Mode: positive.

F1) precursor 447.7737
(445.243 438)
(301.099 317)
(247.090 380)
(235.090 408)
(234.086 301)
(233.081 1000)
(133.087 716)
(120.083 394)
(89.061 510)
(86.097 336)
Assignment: Fragments with one fitting formula: 89.061 C4H9O2+, 86.097 C5H12N+. Commonly read as 89.061 (polyethylene glycol unit), 86.097 (leucine or isoleucine immonium), though other structures fit. No confident formula. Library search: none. Eluted at 3.8 min.

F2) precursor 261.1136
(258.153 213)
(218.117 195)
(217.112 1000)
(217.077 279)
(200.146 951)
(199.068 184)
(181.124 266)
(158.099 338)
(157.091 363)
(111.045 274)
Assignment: No confident formula. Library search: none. Eluted at 3.8 min.

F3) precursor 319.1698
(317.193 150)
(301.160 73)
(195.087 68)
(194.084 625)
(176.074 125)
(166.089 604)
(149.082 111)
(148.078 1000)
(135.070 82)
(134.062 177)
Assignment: Ranked ion formulas (unconfirmed): C14H27N2O4S+ 0.34. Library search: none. Eluted at 3.8 min.

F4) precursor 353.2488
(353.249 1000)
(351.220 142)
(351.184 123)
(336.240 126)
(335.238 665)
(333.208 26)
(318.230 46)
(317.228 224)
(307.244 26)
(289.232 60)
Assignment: Neutral losses: H2O to 335.238, 2 H2O to 317.228. Ranked ion formulas (unconfirmed): C16H37N2O4S+ 0.41. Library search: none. Eluted at 3.8 min.

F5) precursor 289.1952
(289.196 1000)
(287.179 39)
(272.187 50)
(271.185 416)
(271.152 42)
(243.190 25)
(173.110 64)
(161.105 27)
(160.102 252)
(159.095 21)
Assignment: Neutral losses: H2O to 271.185. Ranked ion formulas (unconfirmed): C14H29N2O2S+ 0.27. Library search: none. Eluted at 3.8 min.

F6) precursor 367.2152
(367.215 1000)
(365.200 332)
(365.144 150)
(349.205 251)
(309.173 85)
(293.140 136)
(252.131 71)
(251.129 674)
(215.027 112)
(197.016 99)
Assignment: Best ion formula, uncertain: C20H31O6+. Eluted at 3.8 min.
Fragment ions: 251.129: C14H19O4+; 293.140: C16H21O5+; 309.173: C17H25O5+; 349.205: C20H29O5+; 367.215: C20H31O6+ precursor

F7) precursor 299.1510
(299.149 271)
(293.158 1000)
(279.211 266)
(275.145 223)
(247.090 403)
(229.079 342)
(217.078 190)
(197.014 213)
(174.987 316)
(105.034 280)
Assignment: No confident formula. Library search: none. Eluted at 3.8 min.

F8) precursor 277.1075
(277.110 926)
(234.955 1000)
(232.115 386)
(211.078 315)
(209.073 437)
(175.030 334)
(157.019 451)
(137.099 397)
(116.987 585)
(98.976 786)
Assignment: Likely inorganic or metal-containing ion. A better scan would help confirm this. Eluted at 3.9 min.

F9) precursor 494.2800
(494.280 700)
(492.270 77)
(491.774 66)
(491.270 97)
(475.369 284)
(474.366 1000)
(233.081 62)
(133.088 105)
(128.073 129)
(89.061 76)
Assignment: Fragments with one fitting formula: 128.073 C6H10NO2+, 89.061 C4H9O2+. No confident formula. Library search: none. Eluted at 3.9 min.

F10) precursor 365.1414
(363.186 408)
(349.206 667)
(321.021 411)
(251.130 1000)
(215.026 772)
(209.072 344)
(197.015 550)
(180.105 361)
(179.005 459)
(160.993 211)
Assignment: No confident formula. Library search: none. Eluted at 3.9 min.

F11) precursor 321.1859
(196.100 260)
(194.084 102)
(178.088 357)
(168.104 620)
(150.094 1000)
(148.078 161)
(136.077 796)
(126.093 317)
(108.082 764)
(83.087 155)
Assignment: Fragments with one fitting formula: 108.082 C7H10N+, 83.087 C6H11+. Ranked ion formulas (unconfirmed): C14H29N2O4S+ 0.19. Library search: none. Eluted at 3.9 min.

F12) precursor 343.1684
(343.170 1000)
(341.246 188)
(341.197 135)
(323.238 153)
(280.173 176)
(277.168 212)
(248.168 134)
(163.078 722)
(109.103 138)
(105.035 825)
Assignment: Best ion formula, uncertain: C19H23N2O4+. A better scan would help confirm this. Eluted at 3.9 min.

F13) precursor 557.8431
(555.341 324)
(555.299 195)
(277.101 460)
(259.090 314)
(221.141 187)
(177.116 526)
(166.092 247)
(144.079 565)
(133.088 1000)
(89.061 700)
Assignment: Fragments with one fitting formula: 89.061 C4H9O2+. Commonly read as 89.061 (polyethylene glycol unit), though other structures fit. No confident formula. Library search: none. Eluted at 4.0 min.

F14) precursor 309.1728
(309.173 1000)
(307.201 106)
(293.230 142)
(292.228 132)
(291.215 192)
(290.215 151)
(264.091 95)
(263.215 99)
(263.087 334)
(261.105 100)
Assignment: No confident formula. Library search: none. Eluted at 4.0 min.

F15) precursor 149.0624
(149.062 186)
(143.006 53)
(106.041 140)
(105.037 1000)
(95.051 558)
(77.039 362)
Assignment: Fragments with one fitting formula: 95.051 C6H7O+. Ranked ion formulas (unconfirmed): C6H13O2S+ 0.47. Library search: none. Eluted at 4.0 min.

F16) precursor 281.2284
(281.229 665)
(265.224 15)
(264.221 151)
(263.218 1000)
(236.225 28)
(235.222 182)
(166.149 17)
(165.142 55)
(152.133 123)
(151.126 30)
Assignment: Neutral losses: H2O to 263.218, CH2O2 to 235.222. No confident formula. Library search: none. Eluted at 4.1 min.

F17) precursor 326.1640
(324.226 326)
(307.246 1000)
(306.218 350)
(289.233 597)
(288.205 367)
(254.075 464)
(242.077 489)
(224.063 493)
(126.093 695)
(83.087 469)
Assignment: Fragments with one fitting formula: 83.087 C6H11+. No confident formula. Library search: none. Eluted at 4.1 min.

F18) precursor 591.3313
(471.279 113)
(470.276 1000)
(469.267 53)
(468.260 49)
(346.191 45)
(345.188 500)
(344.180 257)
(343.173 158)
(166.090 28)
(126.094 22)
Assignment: Best ion formula, uncertain: C28H48N4NaO8+. This ion alone may not settle the call. Eluted at 4.1 min.

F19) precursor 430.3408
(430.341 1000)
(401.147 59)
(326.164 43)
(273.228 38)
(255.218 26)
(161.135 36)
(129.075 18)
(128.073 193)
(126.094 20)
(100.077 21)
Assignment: Fragments with one fitting formula: 100.077 C5H10NO+. No confident formula. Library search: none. Eluted at 4.1 min.

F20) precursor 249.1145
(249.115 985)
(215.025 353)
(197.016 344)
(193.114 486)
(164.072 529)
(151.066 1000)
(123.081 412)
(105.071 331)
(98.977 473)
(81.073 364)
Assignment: No confident formula. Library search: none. Eluted at 4.1 min.

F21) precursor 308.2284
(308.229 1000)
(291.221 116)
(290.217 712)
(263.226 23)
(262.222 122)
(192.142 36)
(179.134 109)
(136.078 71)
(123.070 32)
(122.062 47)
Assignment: Neutral losses: H2O to 290.217, CH2O2 to 262.222. No confident formula. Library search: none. Eluted at 4.2 min.

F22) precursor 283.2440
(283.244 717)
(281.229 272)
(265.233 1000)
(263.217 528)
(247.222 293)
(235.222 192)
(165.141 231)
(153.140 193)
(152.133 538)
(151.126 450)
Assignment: Neutral losses: H2O to 265.233, 2 H2O to 247.222. No confident formula. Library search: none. Eluted at 4.2 min.

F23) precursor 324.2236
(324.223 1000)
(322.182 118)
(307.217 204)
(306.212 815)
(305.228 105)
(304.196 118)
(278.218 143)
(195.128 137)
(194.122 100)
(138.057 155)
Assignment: Neutral losses: H2O to 306.212, CH2O2 to 278.218. No confident formula. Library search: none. Eluted at 4.3 min.

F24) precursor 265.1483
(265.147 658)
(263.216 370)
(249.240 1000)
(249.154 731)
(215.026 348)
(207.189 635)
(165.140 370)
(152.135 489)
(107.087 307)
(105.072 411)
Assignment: Fragments with one fitting formula: 165.140 C10H17N2+, 107.087 C8H11+. No confident formula. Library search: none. Eluted at 4.3 min.

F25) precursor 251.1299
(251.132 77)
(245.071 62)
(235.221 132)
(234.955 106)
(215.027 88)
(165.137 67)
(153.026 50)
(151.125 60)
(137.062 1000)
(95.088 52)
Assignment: Best ion formula, uncertain: C14H19O4+. A better scan would help confirm this. Much of the strong signal is not assigned to this ion. Eluted at 4.3 min.

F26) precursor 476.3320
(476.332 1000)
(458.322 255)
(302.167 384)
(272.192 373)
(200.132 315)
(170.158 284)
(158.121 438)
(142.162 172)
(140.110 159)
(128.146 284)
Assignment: Neutral losses: H2O to 458.322. No confident formula. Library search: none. Eluted at 4.3 min.

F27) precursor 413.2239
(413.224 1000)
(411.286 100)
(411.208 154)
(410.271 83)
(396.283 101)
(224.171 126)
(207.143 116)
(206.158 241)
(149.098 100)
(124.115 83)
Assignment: No confident formula. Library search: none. Eluted at 4.4 min.

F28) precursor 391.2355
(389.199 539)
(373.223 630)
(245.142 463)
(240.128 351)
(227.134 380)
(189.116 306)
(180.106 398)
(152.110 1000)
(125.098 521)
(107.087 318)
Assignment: Best ion formula, uncertain: C19H35O8+. A better scan would help confirm this. Eluted at 4.4 min.

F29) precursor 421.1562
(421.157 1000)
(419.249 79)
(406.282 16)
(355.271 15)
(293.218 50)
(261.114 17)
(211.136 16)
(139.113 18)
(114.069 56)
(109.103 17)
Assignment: Fragments with one fitting formula: 139.113 C9H15O+, 109.103 C8H13+. No confident formula. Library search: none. Eluted at 4.4 min.

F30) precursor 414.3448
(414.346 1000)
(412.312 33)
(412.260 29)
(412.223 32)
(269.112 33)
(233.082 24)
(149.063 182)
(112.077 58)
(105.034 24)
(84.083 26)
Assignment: No confident formula. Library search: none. Eluted at 4.5 min.

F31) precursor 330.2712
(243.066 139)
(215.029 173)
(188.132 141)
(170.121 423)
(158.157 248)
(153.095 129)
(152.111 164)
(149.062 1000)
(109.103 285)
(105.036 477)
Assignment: Fragments with one fitting formula: 109.103 C8H13+. No confident formula. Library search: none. Eluted at 4.5 min.

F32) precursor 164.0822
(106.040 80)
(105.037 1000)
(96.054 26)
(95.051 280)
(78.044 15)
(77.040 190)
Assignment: Best ion formula, uncertain: C8H10N3O+. Much of the strong signal is not assigned to this ion. Eluted at 4.5 min.

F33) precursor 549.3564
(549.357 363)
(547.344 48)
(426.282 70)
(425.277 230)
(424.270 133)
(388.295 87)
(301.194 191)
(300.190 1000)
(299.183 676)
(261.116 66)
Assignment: Ranked ion formulas (unconfirmed): C27H53N2O7S+ 0.12. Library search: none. Eluted at 4.6 min.

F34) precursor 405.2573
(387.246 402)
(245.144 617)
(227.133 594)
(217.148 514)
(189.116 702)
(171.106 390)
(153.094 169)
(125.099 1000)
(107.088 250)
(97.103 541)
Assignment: Neutral losses: H2O to 387.246. Fragments with one fitting formula: 97.103 C7H13+. No confident formula. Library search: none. Eluted at 4.7 min.

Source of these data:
Organism: Homo sapiens
Acquired on: impact
Material: Urine
Method: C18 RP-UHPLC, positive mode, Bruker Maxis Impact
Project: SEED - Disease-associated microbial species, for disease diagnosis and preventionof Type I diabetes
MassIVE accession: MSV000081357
